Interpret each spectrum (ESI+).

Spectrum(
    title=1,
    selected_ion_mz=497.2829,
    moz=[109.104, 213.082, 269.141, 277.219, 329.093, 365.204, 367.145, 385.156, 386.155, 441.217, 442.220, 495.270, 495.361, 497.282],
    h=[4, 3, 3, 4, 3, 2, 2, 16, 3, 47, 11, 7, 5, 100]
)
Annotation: [M+Na]+ of C28H43O4P; best candidate, uncertain: bis(2,4-ditert-butylphenyl) hydrogen phosphate, CC(C)(C)c1ccc(OP(=O)(O)Oc2ccc(C(C)(C)C)cc2C(C)(C)C)c(C(C)(C)C)c1. Likely class: Organic phosphoric acids and derivatives. This ion alone may not settle the call. tR 491 s.
Annotated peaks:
- 329.093 = C16H19NaO4P+
- 367.145 = C20H25NaO3P+
- 385.156 = C20H27NaO4P+
- 441.217 = C24H35NaO4P+ (loss of C4H8)
- 497.282 = C28H43NaO4P+ (precursor)

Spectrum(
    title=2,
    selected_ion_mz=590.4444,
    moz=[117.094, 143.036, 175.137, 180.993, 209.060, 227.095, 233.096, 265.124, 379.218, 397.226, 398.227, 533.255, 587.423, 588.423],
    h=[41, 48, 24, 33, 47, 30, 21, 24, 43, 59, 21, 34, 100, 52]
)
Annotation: Not annotated. tR 503 s.

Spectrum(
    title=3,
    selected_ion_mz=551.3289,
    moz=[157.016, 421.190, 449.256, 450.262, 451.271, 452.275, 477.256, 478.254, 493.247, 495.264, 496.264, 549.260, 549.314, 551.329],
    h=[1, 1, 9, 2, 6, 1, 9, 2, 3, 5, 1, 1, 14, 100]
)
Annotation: Ion C33H44FN2O4+, likely [M+H]+ of C33H43FN2O4; structure open. A better scan would help confirm this. tR 505 s.
Annotated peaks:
- 477.256 = C29H34FN2O3+ (loss of C4H10O)
- 493.247 = C29H34FN2O4+ (loss of C4H10)
- 495.264 = C29H36FN2O4+ (loss of C4H8)
- 551.329 = C33H44FN2O4+ (precursor)
Chance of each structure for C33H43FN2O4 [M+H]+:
- 0.27 Cc1nc2c(cc(C3CCC(C)(C)CC3)n2C)c(-c2cc(F)c3c(c2C)CCCO3)c1C(OC(C)(C)C)C(=O)O
- 0.73 other

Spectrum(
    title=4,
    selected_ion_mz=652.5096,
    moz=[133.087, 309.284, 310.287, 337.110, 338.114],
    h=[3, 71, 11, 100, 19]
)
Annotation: Ion formula C34H70NO10+; adduct and structure open. tR 511 s.

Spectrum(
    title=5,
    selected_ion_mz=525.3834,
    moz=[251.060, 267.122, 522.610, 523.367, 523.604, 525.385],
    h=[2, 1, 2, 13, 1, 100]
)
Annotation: Ion formula probably C28H54NaO7+. A better scan would help confirm this. tR 516 s.

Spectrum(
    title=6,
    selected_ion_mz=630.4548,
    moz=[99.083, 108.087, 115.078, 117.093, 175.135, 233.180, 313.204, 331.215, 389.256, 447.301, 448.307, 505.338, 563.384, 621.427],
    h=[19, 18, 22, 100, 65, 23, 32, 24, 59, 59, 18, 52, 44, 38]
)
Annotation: Ion formula probably C32H65NNaO9+. This ion alone may not settle the call. tR 517 s.
Annotated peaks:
- 313.204 = C17H29O5+
- 447.301 = C23H43O8+

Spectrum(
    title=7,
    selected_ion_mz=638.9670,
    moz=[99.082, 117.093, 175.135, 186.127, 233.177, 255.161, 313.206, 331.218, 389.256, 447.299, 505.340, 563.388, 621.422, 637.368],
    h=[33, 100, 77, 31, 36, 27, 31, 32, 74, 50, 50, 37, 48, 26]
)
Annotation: By mass alone: 117.093 C6H13O2+. tR 518 s.

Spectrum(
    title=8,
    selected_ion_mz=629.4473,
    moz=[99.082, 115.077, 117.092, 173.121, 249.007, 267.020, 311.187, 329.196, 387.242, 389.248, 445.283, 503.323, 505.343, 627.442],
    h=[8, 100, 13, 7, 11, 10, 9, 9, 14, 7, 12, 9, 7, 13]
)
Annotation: Ion formula probably C36H62NaO7+. A better scan would help confirm this. tR 523 s.
Annotated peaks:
- 99.082 = C6H11O+
- 115.077 = C6H11O2+
- 117.092 = C6H13O2+
- 387.242 = C20H35O7+

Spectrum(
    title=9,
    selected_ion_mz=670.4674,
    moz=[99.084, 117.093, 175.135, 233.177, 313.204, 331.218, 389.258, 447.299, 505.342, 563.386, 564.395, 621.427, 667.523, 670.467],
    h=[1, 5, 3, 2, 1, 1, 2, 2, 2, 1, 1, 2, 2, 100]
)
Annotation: No annotation. tR 528 s.

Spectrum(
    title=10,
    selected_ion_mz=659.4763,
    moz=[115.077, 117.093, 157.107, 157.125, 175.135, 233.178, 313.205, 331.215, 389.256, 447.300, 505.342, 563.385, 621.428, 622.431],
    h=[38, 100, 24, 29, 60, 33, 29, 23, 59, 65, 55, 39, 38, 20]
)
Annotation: By mass alone: 117.093 C6H13O2+. tR 531 s.

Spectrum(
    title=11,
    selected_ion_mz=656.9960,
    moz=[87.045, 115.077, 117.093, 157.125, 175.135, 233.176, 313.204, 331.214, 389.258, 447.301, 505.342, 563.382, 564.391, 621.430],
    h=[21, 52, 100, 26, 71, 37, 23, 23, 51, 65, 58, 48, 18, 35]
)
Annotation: By mass alone: 157.125 C9H17O2+, 87.045 C4H7O2+. tR 532 s.

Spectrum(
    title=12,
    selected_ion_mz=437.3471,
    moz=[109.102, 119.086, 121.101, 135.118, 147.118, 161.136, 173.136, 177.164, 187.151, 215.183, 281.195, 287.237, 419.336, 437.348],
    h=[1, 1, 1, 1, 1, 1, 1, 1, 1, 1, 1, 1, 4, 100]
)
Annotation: Ion formula C30H45O2+; adduct and structure open. Likely class: Prenol lipids. A better scan would help confirm this. tR 535 s.
Annotated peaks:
- 109.102 = C8H13+
- 119.086 = C9H11+
- 121.101 = C9H13+
- 135.118 = C10H15+
- 147.118 = C11H15+
- 177.164 = C13H21+
- 187.151 = C14H19+
- 287.237 = C20H31O+
- 419.336 = C30H43O+ (loss of H2O)
- 437.348 = C30H45O2+ (precursor)
Chance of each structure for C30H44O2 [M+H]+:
- 0.05 CC1CCC2(C)CCC3(C)C(=CC(=O)C4C5(C)C=CC(=O)C(C)(C)C5CCC43C)C2C1C (in silico)
- 0.05 CC1(C)CCC2(C)CCC3(C)C(=CC(=O)C4C5(C)C=CC(=O)C(C)(C)C5CCC43C)C2C1 (in silico)
- 0.90 other

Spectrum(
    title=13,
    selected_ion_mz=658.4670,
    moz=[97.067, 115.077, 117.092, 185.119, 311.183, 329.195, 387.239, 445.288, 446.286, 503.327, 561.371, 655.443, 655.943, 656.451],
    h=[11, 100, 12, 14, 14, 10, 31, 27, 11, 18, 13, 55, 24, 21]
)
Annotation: By mass alone: 97.067 C6H9O+. Formula candidates: C39H64NO7+, score 0.24. tR 537 s.

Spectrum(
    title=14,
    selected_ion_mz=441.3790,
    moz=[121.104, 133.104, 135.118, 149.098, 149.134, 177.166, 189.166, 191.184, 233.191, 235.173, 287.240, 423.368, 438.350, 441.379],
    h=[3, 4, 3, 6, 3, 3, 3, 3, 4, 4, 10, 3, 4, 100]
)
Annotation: Mass differences fit H2O to 423.368. By mass alone: 149.134 C11H17+, 135.118 C10H15+. tR 538 s.

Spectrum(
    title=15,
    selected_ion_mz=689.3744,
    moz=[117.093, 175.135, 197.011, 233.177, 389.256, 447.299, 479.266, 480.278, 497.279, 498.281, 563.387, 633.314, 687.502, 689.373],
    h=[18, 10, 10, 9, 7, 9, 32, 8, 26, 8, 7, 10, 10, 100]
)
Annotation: Mass differences fit C4H8 to 633.314. By mass alone: 117.093 C6H13O2+. tR 538 s.

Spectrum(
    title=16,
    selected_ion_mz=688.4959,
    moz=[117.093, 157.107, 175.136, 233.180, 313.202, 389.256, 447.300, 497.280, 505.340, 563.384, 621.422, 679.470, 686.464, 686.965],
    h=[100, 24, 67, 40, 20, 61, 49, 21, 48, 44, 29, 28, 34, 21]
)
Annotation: Ion formula probably C37H70NO10+. This ion alone may not settle the call. tR 540 s.
Annotated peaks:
- 117.093 = C6H13O2+
- 313.202 = C17H29O5+
- 389.256 = C20H37O7+
- 447.300 = C23H43O8+
- 505.340 = C26H49O9+
- 563.384 = C29H55O10+

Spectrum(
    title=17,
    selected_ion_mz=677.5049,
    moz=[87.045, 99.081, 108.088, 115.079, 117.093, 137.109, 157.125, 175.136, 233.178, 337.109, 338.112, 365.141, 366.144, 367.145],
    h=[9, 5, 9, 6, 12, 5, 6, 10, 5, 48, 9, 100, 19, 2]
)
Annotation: Ion formula probably C37H70N2NaO7+. A better scan would help confirm this. tR 542 s.

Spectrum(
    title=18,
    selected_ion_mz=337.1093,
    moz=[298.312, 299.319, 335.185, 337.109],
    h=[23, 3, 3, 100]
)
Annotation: Ion formula probably C18H18NaO5+. A better scan would help confirm this. tR 544 s.

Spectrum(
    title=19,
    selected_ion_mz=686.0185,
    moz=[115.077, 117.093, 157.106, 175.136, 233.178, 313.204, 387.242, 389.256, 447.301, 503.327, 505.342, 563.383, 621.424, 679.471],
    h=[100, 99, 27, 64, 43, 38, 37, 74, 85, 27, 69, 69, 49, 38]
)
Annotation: No confident match or formula. tR 545 s.

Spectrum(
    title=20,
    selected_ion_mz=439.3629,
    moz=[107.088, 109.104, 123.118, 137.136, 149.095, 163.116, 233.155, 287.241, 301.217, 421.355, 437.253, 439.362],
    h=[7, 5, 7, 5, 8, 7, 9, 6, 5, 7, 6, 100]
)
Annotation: Ion C30H47O2+, likely [M+H]+ of C30H46O2; structure open. A better scan would help confirm this. tR 548 s.
Annotated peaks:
- 107.088 = C8H11+
- 123.118 = C9H15+
- 149.095 = C10H13O+
- 233.155 = C15H21O2+
- 287.241 = C20H31O+
- 301.217 = C20H29O2+
- 439.362 = C30H47O2+ (precursor)
Chance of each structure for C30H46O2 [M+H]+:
- 0.06 CC1(CO)CCC2(C)CCC3(C)C(=CC(=O)C4C5(C)CC=CC(C)(C)C5CCC43C)C2C1
- 0.05 CC1CCC2(C)CCC3(C)C(=CC(=O)C4C5(C)CCC(=O)C(C)(C)C5CCC43C)C2C1C
- 0.03 Olean-12-ene-3,11-dione, CC1(C)CCC2(C)CCC3(C)C(=CC(=O)C4C5(C)CCC(=O)C(C)(C)C5CCC43C)C2C1
- 0.86 other

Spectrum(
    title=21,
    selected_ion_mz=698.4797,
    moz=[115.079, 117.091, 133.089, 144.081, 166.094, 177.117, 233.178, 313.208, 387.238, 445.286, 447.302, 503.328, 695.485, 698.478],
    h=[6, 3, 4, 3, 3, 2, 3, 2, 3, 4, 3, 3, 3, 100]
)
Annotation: Ion formula probably C38H69NO8P+. A better scan would help confirm this. tR 550 s.
Annotated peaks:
- 117.091 = C6H13O2+
- 144.081 = C10H10N+
- 447.302 = C27H44O3P+
- 698.478 = C38H69NO8P+ (precursor)

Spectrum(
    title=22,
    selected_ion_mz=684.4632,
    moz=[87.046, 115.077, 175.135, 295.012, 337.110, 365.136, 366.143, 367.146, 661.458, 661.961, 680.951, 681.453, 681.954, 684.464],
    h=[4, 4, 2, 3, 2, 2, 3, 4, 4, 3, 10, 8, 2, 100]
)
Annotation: By mass alone: 87.046 C4H7O2+. tR 552 s.

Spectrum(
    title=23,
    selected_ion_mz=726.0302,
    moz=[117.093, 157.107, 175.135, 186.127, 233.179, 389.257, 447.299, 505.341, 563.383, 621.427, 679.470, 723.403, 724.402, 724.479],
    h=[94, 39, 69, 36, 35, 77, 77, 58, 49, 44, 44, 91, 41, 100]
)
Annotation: Not annotated. tR 553 s.

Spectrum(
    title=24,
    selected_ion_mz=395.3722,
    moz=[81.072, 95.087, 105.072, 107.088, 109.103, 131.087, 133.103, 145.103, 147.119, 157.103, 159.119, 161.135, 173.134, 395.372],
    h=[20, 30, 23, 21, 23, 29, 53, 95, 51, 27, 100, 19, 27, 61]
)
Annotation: Ion formula probably C29H47+. A better scan would help confirm this. tR 556 s.
Annotated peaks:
- 95.087 = C7H11+
- 105.072 = C8H9+
- 107.088 = C8H11+
- 109.103 = C8H13+
- 131.087 = C10H11+
- 133.103 = C10H13+
- 145.103 = C11H13+
- 147.119 = C11H15+
- 157.103 = C12H13+
- 159.119 = C12H15+
- 173.134 = C13H17+
- 395.372 = C29H47+ (precursor)
Chance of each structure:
- 0.13 Ikshusterol, CCC(CCC(C)C1CCC2C3C(O)C=C4CC(O)CCC4(C)C3CCC12C)C(C)C as [M+H-2H2O]+
- 0.03 Stigmast-4-ene-3,6-diol, CCC(CCC(C)C1CCC2C3CC(O)C4=CC(O)CCC4(C)C3CCC12C)C(C)C as [M+H-2H2O]+
- 0.03 CCC(CCC(C)C1CCC2C3C=CC4=CC=CCC4(C)C3CCC12C)C(C)C as [M+H]+
- 0.81 other

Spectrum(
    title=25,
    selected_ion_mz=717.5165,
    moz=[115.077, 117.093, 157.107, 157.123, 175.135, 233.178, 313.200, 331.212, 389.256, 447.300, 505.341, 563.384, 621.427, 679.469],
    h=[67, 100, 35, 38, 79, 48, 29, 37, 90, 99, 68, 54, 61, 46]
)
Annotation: By mass alone: 117.093 C6H13O2+. Formula candidates: C39H73O11+, score 0.14. tR 556 s.

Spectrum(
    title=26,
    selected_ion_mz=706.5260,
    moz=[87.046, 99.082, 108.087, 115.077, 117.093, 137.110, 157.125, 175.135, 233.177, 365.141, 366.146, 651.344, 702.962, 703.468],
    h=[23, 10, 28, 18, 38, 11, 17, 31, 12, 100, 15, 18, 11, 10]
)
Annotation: By mass alone: 117.093 C6H13O2+, 115.077 C6H11O2+, 99.082 C6H11O+, 87.046 C4H7O2+. tR 556 s.

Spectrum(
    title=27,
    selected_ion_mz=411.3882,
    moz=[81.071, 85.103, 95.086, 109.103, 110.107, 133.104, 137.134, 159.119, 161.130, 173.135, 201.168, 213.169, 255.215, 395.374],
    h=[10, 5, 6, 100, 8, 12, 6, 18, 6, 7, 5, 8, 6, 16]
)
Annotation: Ion C26H51O3+, likely [M+H]+ of C26H50O3; structure open. A better scan would help confirm this. tR 558 s.
Annotated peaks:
- 81.071 = C6H9+
- 95.086 = C7H11+
- 109.103 = C8H13+
- 137.134 = C10H17+
- 159.119 = C12H15+
- 173.135 = C13H17+

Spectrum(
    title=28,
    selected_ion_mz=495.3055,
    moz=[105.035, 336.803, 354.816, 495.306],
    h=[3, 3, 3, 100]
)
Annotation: Ion formula C29H45NaO3P+; adduct and structure open. This ion alone may not settle the call. tR 559 s.

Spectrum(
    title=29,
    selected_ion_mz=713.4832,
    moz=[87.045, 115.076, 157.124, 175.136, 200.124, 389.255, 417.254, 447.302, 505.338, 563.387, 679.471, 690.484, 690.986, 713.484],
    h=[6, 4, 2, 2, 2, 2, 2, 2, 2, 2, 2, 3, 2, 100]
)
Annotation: By mass alone: 157.124 C9H17O2+, 87.045 C4H7O2+. tR 562 s.

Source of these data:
Sample origin: Homo sapiens
MS platform: maXis
Study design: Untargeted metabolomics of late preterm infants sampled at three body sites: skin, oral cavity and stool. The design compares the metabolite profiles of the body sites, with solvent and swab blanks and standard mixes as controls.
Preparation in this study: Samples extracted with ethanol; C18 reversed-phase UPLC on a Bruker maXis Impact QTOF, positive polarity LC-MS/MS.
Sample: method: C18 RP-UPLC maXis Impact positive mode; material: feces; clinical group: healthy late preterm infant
